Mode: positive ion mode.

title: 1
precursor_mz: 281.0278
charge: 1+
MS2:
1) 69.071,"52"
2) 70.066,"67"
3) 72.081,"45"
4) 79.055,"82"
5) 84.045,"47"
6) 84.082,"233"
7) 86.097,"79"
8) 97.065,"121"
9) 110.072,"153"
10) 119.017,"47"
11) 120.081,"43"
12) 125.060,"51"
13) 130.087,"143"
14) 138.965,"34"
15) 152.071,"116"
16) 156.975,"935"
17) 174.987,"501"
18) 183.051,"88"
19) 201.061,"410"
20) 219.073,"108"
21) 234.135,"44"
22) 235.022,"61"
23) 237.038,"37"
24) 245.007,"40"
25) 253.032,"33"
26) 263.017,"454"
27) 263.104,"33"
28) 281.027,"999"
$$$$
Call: Neutral losses: HPO3 to 201.061. By mass alone: 125.060 C7H9O2+, 97.065 C6H9O+, 79.055 C6H7+, 69.071 C5H9+. No confident formula. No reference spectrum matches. Eluted at 23 s.

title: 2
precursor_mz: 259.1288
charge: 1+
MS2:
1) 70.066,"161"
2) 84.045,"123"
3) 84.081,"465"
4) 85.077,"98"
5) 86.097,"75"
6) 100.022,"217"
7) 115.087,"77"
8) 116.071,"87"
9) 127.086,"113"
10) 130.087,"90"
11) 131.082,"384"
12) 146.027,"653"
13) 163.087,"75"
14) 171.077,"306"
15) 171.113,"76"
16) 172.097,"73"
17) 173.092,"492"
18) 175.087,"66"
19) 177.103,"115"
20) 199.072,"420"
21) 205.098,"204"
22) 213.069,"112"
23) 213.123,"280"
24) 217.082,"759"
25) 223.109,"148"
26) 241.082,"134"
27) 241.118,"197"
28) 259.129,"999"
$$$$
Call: Ion C11H19N2O5+, likely [M+H]+ of C11H18N2O5; structure open. Likely class: Carboxylic acids and derivatives. Confidence 0.90. Eluted at 24 s.
Structure candidates for C11H18N2O5 [M+H]+, most likely first: 2-(piperidine-2-carbonylamino)pentanedioic acid, O=C(O)CCC(NC(=O)C1CCCCN1)C(=O)O (8%) | gamma-L-Glutamyl-L-pipecolic acid, NC(CCC(=O)N1CCCCC1C(=O)O)C(=O)O (7%) | not listed (85%)
Annotated peaks: 70.066: C4H8N+ | 84.045: C4H6NO+ | 84.081: C5H10N+ | 85.077: C4H9N2+ | 86.097: C5H12N+ | 115.087: C5H11N2O+ | 116.071: C5H10NO2+ | 127.086: C6H11N2O+ | 130.087: C6H12NO2+ | 131.082: C5H11N2O2+ | 163.087: C9H11N2O+ loss of C2H8O4 | 171.077: C7H11N2O3+ loss of C4H8O2 | 171.113: C8H15N2O2+ loss of C3H4O3 | 172.097: C8H14NO3+ loss of C3H5NO2 | 173.092: C7H13N2O3+ loss of C4H6O2 | 175.087: C10H11N2O+ loss of CH8O4 | 177.103: C10H13N2O+ loss of CH6O4 | 199.072: C8H11N2O4+ loss of C3H8O | 205.098: C11H13N2O2+ loss of 3 H2O | 213.123: C10H17N2O3+ loss of CH2O2 | 217.082: C8H13N2O5+ loss of C3H6 | 223.109: C11H15N2O3+ loss of 2 H2O | 241.118: C11H17N2O4+ loss of H2O | 259.129: C11H19N2O5+ precursor

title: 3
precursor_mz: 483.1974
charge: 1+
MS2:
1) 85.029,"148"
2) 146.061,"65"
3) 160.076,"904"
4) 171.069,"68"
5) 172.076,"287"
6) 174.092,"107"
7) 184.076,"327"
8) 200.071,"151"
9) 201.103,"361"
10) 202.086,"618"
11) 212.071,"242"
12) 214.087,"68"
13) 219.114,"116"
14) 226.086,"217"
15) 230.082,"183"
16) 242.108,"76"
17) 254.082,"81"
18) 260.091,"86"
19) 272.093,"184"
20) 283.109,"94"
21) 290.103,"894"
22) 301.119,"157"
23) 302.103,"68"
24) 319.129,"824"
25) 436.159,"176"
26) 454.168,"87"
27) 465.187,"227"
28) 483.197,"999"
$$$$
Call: Neutral losses: H2O to 465.187. Candidate ion formulas, none certain: C22H31N2O10+ (90% of fragment height). If right, neutral C22H30N2O10, [M+H]+. Under C22H31N2O10+: assigned ions: 465.187 C22H29N2O9+, 319.129 C16H19N2O5+, 302.103 C16H16NO5+, 301.119 C16H17N2O4+, 290.103 C15H16NO5+, 272.093 C15H14NO4+, 260.091 C14H14NO4+, 254.082 C15H12NO3+, 230.082 C13H12NO3+, 226.086 C14H12NO2+, 219.114 C12H15N2O2+, 214.087 C13H12NO2+, 212.071 C13H10NO2+, 202.086 C12H12NO2+, 201.103 C12H13N2O+, 200.071 C12H10NO2+, 184.076 C12H10NO+, 174.092 C11H12NO+, 172.076 C11H10NO+, 160.076 C10H10NO+, 146.061 C9H8NO+, 85.029 C4H5O2+. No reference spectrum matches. Eluted at 25 s.

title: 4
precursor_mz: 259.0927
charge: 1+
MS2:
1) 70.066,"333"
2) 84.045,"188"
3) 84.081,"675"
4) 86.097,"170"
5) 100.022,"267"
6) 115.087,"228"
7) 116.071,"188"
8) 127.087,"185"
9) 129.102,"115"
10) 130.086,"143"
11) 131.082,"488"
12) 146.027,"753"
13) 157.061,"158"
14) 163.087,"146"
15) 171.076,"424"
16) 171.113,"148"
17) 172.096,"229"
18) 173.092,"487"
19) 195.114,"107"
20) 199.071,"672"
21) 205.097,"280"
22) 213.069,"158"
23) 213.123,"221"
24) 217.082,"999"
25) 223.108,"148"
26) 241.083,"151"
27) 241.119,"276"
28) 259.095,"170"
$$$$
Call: Ion C10H15N2O6+, likely [M+H]+ of C10H14N2O6; structure open. Confidence 0.72. Eluted at 26 s.
Annotated peaks: 70.066: C4H8N+ | 84.045: C4H6NO+ | 84.081: C5H10N+ | 86.097: C5H12N+ | 115.087: C5H11N2O+ | 116.071: C5H10NO2+ | 127.087: C6H11N2O+ | 129.102: C6H13N2O+ | 130.086: C6H12NO2+ | 131.082: C5H11N2O2+ | 157.061: C6H9N2O3+ | 163.087: C9H11N2O+ loss of CH4O5 | 171.076: C7H11N2O3+ loss of C3H4O3 | 171.113: C8H15N2O2+ loss of C2O4 | 172.096: C8H14NO3+ loss of C2HNO3 | 173.092: C7H13N2O3+ loss of C3H2O3 | 199.071: C8H11N2O4+ loss of C2H4O2 | 217.082: C8H13N2O5+ loss of C2H2O | 241.083: C10H13N2O5+ loss of H2O | 259.095: C10H15N2O6+ precursor

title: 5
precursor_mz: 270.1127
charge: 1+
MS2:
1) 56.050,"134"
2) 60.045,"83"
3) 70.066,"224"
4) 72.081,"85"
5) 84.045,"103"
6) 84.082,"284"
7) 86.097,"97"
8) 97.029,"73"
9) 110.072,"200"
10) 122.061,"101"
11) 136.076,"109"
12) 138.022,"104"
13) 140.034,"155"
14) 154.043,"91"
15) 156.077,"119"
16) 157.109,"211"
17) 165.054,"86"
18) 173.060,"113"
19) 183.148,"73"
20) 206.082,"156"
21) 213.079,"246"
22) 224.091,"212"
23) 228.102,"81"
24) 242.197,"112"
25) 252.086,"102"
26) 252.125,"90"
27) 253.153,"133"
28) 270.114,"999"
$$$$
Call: Tentative composition C16H16NO3+. Confidence 0.66. Eluted at 27 s.
Structure candidates for C16H17NO4 [M+H-H2O]+, most likely first: Noroxymorphone, O=C1CCC2(O)C3Cc4ccc(O)c5c4C2(CCN3)C1O5 (27%) | not listed (73%)
Annotated peaks: 56.050: C3H6N+ | 60.045: C2H6NO+ | 70.066: C4H8N+ | 72.081: C4H10N+ | 84.045: C4H6NO+ | 84.082: C5H10N+ | 97.029: C5H5O2+ | 122.061: C7H8NO+ | 136.076: C8H10NO+ | 140.034: C6H6NO3+ | 173.060: C11H9O2+ loss of C5H7NO | 206.082: C11H12NO3+ loss of C5H4 | 213.079: C13H11NO2+• | 228.102: C14H14NO2+ loss of C2H2O | 270.114: C16H16NO3+ precursor

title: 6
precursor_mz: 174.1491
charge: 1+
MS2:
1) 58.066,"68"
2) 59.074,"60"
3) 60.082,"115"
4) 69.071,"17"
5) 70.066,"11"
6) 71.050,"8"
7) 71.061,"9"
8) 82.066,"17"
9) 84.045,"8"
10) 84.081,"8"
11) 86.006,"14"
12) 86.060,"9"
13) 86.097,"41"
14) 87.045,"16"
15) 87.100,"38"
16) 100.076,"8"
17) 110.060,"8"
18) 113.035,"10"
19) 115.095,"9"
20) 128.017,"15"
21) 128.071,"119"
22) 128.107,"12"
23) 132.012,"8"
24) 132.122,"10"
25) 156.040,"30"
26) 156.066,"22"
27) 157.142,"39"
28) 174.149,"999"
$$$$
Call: Composition C9H20NO2+; not identified further. Confidence 0.98. Eluted at 28 s.
Annotated peaks: 58.066: C3H8N+ | 60.082: C3H10N+ | 69.071: C5H9+ | 70.066: C4H8N+ | 71.050: C4H7O+ | 82.066: C5H8N+ loss of C4H12O2 | 84.045: C4H6NO+ loss of C5H14O | 84.081: C5H10N+ loss of C4H10O2 | 86.060: C4H8NO+ loss of C5H12O | 86.097: C5H12N+ loss of C4H8O2 | 87.045: C4H7O2+ loss of C5H13N | 100.076: C5H10NO+ loss of C4H10O | 128.107: C7H14NO+ loss of C2H6O | 174.149: C9H20NO2+ precursor

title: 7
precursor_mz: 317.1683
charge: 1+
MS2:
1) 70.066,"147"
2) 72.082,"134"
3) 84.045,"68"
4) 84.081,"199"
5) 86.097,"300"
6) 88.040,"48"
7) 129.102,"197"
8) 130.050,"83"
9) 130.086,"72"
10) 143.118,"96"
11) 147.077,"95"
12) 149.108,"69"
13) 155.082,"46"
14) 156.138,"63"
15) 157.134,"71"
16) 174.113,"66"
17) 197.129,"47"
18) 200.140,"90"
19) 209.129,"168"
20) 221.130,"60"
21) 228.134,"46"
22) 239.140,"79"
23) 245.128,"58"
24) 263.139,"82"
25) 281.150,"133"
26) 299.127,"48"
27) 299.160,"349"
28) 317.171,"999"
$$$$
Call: Neutral losses: H2O to 299.160. Candidate ion formulas, none certain: C18H25N2OS+ (60% of fragment height). If right, neutral C18H24N2OS, [M+H]+. Under C18H25N2OS+: fragment formulas: 299.160 C18H23N2S+, 157.134 C8H17N2O+, 156.138 C9H18NO+, 149.108 C9H13N2+, 143.118 C7H15N2O+, 129.102 C6H13N2O+, 86.097 C5H12N+, 84.081 C5H10N+, 84.045 C4H6NO+, 72.082 C4H10N+, 70.066 C4H8N+. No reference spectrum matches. Eluted at 29 s.

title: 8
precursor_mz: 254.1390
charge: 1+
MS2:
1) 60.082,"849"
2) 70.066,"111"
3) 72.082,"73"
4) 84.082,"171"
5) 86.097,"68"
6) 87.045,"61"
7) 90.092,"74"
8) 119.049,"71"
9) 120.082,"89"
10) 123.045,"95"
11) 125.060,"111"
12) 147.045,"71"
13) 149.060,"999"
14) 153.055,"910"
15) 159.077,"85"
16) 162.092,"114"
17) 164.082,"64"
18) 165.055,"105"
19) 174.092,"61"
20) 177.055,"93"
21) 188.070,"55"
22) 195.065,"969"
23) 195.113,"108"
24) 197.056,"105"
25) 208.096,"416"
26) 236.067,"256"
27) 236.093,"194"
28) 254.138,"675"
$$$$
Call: Composition C13H20NO4+; not identified further. A better scan would help confirm this. Confidence 0.91. Eluted at 29 s.
Annotated peaks: 60.082: C3H10N+ | 70.066: C4H8N+ | 72.082: C4H10N+ | 84.082: C5H10N+ | 86.097: C5H12N+ | 87.045: C4H7O2+ | 90.092: C4H12NO+ | 119.049: C8H7O+ | 120.082: C8H10N+ | 123.045: C7H7O2+ | 125.060: C7H9O2+ | 149.060: C9H9O2+ | 153.055: C8H9O3+ | 162.092: C10H12NO+ loss of C3H8O3 | 165.055: C9H9O3+ loss of C4H11NO | 174.092: C11H12NO+ loss of C2H8O3 | 177.055: C10H9O3+ loss of C3H11NO | 188.070: C11H10NO2+ loss of C2H10O2 | 195.065: C10H11O4+ loss of C3H9N | 254.138: C13H20NO4+ precursor

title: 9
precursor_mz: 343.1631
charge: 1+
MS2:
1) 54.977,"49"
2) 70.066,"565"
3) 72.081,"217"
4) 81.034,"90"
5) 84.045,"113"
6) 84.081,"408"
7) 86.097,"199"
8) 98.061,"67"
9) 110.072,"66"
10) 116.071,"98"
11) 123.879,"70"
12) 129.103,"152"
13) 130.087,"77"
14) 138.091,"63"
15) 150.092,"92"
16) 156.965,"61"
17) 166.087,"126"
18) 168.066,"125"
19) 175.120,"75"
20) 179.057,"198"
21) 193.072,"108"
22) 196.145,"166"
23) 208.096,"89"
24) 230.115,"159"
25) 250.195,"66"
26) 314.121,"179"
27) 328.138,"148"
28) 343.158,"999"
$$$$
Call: By mass alone: 168.066 C8H10NO3+, 150.092 C9H12NO+, 130.087 C6H12NO2+, 129.103 C6H13N2O+, 116.071 C5H10NO2+, 110.072 C5H8N3+, 98.061 C5H8NO+, 86.097 C5H12N+, 84.081 C5H10N+, 81.034 C5H5O+, 72.081 C4H10N+, 70.066 C4H8N+. No confident formula. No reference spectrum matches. Eluted at 30 s.

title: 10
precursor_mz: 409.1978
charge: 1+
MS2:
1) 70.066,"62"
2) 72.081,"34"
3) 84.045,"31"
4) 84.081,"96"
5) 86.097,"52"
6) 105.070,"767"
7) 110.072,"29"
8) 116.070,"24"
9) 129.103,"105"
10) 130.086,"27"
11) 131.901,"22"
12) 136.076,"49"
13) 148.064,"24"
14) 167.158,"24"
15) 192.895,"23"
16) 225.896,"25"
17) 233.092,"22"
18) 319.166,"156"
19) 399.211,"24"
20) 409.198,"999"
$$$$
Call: By mass alone: 136.076 C8H10NO+, 129.103 C6H13N2O+, 105.070 C8H9+, 86.097 C5H12N+, 84.081 C5H10N+, 70.066 C4H8N+. Candidate ion formulas, none certain: C19H26N6NaO3+ (80% of fragment height); C20H29N2O7+ (73% of fragment height). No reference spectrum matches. Eluted at 30 s.

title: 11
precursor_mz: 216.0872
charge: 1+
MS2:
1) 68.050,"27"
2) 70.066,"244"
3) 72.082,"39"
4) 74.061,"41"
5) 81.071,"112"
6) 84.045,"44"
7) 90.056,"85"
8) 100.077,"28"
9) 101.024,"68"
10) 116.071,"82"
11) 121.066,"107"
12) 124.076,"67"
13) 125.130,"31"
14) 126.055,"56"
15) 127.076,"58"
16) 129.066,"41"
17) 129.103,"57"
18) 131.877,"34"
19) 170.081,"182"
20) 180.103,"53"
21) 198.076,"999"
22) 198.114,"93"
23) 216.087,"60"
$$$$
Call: Likely Succinyl-L-proline, O=C(O)CCC(=O)N1CCCC1C(=O)O (C9H13NO5, [M+H]+). Likely class: Carboxylic acids and derivatives. Confidence 0.73. Eluted at 37 s.
Structure candidates for C9H13NO5 [M+H]+, most likely first: Succinyl-L-proline, O=C(O)CCC(=O)N1CCCC1C(=O)O (73%) | not listed (27%)
Annotated peaks: 70.066: C4H8N+ pyrrolinium (proline/pyrrolidine immonium) | 74.061: C3H8NO+ | 81.071: C6H9+ | 84.045: C4H6NO+ | 90.056: C3H8NO2+ | 101.024: C4H5O3+ from *C(=O)CCC(=O)O | 116.071: C5H10NO2+ from *N1CCCC1C(=O)O | 121.066: C8H9O+ loss of CH5NO4 | 124.076: C7H10NO+ loss of C2H4O4 | 126.055: C6H8NO2+ loss of C3H6O3 | 127.076: C7H11O2+ loss of C2H3NO3 | 170.081: C8H12NO3+ loss of CH2O2 | 198.076: C9H12NO4+ loss of H2O | 216.087: C9H14NO5+ precursor

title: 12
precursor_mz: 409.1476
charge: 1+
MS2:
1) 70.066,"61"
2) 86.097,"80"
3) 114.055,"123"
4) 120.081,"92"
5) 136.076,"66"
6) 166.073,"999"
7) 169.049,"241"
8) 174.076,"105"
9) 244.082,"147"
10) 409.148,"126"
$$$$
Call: By mass alone: 166.073 C6H8N5O+, 136.076 C8H10NO+, 120.081 C8H10N+, 114.055 C5H8NO2+, 86.097 C5H12N+, 70.066 C4H8N+. Candidate ion formulas, none certain: C16H21N6O7+ (100% of fragment height). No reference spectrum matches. Eluted at 38 s.

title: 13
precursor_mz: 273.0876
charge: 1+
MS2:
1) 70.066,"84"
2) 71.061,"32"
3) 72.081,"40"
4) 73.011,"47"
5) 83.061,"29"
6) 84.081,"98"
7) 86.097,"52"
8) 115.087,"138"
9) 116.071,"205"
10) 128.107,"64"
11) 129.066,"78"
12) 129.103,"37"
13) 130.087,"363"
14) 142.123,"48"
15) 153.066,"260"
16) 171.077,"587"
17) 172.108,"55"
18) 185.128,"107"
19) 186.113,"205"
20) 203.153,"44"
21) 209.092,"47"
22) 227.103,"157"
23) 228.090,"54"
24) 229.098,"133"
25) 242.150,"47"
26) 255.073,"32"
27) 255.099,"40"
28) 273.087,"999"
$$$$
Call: Tentative composition C14H13N2O4+. A better scan would help confirm this. Eluted at 39 s.

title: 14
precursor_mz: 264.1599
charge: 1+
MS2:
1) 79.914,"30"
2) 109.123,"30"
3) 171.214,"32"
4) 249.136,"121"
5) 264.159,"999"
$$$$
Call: Tentative composition C15H22NO3+. Eluted at 65 s.

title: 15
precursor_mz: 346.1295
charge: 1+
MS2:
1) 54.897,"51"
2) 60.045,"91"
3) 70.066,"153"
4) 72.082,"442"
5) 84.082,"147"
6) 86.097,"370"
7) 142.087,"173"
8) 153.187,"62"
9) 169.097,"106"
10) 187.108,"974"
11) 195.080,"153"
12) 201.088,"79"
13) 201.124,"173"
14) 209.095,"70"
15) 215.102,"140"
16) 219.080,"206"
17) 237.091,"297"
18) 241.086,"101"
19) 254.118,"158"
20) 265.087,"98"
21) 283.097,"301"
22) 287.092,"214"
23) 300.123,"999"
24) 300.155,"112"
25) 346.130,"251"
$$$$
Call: By mass alone: 142.087 C7H12NO2+, 86.097 C5H12N+, 84.082 C5H10N+, 72.082 C4H10N+, 70.066 C4H8N+, 60.045 C2H6NO+. No confident formula. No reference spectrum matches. Eluted at 126 s.

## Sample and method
Source: Homo sapiens
MS platform: Q Exactive
Material: feces
Extract: methanol-water (1:1)
Clinical group: rheumatoid arthritis
Treatment: anti-inflammatory diet
Time: visit T3
Method: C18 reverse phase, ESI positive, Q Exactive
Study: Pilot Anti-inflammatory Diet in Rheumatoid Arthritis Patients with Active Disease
